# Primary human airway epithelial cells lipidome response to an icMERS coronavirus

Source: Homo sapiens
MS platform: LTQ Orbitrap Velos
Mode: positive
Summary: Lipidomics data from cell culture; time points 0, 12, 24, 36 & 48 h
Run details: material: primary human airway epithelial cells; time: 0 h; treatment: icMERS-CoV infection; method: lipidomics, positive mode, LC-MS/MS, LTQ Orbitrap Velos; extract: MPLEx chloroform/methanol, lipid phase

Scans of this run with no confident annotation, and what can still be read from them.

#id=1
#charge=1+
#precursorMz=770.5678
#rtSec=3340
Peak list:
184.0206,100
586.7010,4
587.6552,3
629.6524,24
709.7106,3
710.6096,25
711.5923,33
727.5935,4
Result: Ion formula probably C43H81NO8P+.

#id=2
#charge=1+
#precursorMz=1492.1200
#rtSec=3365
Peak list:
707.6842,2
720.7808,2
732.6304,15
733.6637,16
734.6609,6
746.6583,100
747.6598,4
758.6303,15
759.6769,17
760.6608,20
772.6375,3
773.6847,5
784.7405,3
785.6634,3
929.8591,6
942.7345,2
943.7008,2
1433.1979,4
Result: Ion formula probably C82H161N2O16P2+. Another ion of the same compound would help confirm this. Some main peaks are unassigned, so the spectrum may be mixed.

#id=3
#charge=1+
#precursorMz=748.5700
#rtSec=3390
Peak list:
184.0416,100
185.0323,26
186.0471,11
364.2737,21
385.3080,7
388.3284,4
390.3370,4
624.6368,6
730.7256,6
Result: Ion formula probably C44H78NO8+. A better scan would help confirm this. Some main peaks are unassigned, so the spectrum may be mixed.

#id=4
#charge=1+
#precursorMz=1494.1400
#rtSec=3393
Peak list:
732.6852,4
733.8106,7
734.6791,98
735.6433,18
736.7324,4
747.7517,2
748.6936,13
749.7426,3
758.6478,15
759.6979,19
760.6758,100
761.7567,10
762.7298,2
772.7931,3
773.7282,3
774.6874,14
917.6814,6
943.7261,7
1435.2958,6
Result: Ion formula probably C80H164N2NaO16P2+. Another ion of the same compound would help confirm this. Some main peaks are unassigned, so the spectrum may be mixed.

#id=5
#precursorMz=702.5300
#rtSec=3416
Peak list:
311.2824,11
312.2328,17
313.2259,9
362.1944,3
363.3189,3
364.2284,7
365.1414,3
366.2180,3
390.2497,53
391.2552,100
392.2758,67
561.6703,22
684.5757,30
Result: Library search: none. Ranked ion formulas (unconfirmed): C42H72NO7+ (76% of fragment height).

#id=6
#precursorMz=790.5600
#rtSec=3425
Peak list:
140.0850,3
143.9836,3
144.1328,3
184.0730,100 "C5H15NO4P+"
185.0766,34
186.0774,38
187.0804,6
196.1367,2
334.7932,3
370.0996,3
398.2930,3
492.3433,3
506.8482,3
530.1877,3
571.9681,3
605.5468,13 "C39H73O4+ (C3H8NO6P lost)"
Result: Ion C42H81NO10P+, likely [M+H]+ of C42H80NO10P; structure open. Likely class: Glycerophospholipids. A better scan would help confirm this.

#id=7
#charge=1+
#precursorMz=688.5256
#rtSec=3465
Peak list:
299.3115,4
325.3309,26
339.3490,23
350.2880,75
350.9229,3
364.2910,100
364.9431,6
376.3304,9
378.3172,14 "C27H40N+"
381.4409,4
390.3416,33
670.6387,28
Result: Ion C38H75NO7P+, likely [M+H]+ of C38H74NO7P; structure open. Likely class: Glycerophospholipids. A better scan would help confirm this.

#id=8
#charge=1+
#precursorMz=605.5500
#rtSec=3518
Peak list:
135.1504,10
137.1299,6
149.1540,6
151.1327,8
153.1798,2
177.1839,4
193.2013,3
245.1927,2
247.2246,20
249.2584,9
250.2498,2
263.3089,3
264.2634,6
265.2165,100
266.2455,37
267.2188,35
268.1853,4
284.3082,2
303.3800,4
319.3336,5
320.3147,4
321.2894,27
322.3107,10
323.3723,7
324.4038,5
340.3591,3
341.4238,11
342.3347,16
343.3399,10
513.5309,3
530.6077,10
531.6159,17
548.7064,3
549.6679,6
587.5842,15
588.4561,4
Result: Ion formula probably C39H73O4+.

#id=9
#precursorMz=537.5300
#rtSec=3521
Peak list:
149.0446,2
253.2629,3
254.2474,7 "C16H32NO+"
271.2738,6 "C16H35N2O+"
281.0498,2
281.2945,48 "C18H37N2+"
282.0497,2
282.2787,98 "C18H36NO+"
299.0610,5
299.3050,100 "C18H39N2O+"
300.0605,4
309.3258,3
310.3097,6 "C20H40NO+"
327.3364,5 "C20H43N2O+"
416.0362,4
537.5354,19 "C34H69N2O2+ precursor"
Result: Likely N-[2-(hexadecanoylamino)ethyl]hexadecanamide, CCCCCCCCCCCCCCCC(=O)NCCNC(=O)CCCCCCCCCCCCCCC or a close isomer (C34H68N2O2, [M+H]+). Likely class: Fatty Acyls.
Possible structures for C34H68N2O2 [M+H]+ (probability): 71% N-[2-(hexadecanoylamino)ethyl]hexadecanamide, CCCCCCCCCCCCCCCC(=O)NCCNC(=O)CCCCCCCCCCCCCCC; 4% 2-hexyl-N-[2-(2-hexyldecanoylamino)ethyl]decanamide, CCCCCCCCC(CCCCCC)C(=O)NCCNC(=O)C(CCCCCC)CCCCCCCC; 25% not listed

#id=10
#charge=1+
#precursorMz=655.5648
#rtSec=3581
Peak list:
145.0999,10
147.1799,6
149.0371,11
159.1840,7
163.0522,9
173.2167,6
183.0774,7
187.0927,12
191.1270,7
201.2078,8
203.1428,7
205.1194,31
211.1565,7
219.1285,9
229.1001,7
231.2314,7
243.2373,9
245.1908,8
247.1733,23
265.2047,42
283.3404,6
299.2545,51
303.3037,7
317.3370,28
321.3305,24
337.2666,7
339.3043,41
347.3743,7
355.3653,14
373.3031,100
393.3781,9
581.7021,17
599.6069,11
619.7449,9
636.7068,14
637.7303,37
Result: Ion formula probably C43H75O4+. A better scan would help confirm this. Some main peaks are unassigned, so the spectrum may be mixed.

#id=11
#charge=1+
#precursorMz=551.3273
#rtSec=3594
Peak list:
264.2682,5
265.2716,9
266.2751,5
327.0775,4 "C18H16O4P+"
383.1402,26 "C22H24O4P+ (C12H24 lost)"
439.2032,79 "C26H32O4P+ (C8H16 lost)"
495.2652,100 "C30H40O4P+ (C4H8 lost)"
551.3279,4 "C34H48O4P+ precursor"
Result: Tentatively bis(2,4-ditert-butylphenyl) phenyl phosphate, CC(C)(C)c1ccc(OP(=O)(Oc2ccccc2)Oc2ccc(C(C)(C)C)cc2C(C)(C)C)c(C(C)(C)C)c1 (C34H47O4P, [M+H]+). Likely class: Organic phosphoric acids and derivatives.
Possible structures for C34H47O4P [M+H]+ (probability): 54% bis(2,4-ditert-butylphenyl) phenyl phosphate, CC(C)(C)c1ccc(OP(=O)(Oc2ccccc2)Oc2ccc(C(C)(C)C)cc2C(C)(C)C)c(C(C)(C)C)c1; 46% not listed

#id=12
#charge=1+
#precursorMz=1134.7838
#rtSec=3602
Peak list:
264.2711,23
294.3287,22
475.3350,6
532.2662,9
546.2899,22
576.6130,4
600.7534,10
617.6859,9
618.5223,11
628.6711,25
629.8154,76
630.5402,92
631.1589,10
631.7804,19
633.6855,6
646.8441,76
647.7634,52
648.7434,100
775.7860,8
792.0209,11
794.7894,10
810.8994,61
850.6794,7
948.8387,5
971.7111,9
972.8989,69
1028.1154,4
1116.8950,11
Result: Ion formula probably C60H112NO18+.

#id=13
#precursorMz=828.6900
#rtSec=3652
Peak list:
184.0953,3
309.2770,20 "C20H37O2+"
643.7239,5
648.7074,2
666.6862,100
769.4650,13
810.8210,3
Result: Ion formula C48H94NO9+; adduct and structure open. A better scan would help confirm this.

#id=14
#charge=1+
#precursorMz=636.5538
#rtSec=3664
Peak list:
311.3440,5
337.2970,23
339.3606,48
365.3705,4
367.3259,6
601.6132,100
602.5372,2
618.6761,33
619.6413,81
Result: Ion formula probably C39H74NO5+. A better scan would help confirm this. Some main peaks are unassigned, so the spectrum may be mixed.

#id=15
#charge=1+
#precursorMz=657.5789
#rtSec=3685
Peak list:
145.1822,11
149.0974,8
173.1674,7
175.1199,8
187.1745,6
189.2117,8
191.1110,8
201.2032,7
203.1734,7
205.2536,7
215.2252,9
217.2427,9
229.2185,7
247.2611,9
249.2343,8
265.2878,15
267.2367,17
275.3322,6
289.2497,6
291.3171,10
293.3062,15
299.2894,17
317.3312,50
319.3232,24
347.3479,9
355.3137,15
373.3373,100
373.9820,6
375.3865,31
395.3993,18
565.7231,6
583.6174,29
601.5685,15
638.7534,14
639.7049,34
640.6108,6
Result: Ion formula C43H77O4+; adduct and structure open. A better scan would help confirm this. Some main peaks are unassigned, so the spectrum may be mixed.

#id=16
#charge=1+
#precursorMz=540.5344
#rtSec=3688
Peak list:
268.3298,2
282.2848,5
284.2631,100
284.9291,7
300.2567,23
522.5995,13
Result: Ion formula probably C34H70NO3+. Some main peaks are unassigned, so the spectrum may be mixed.
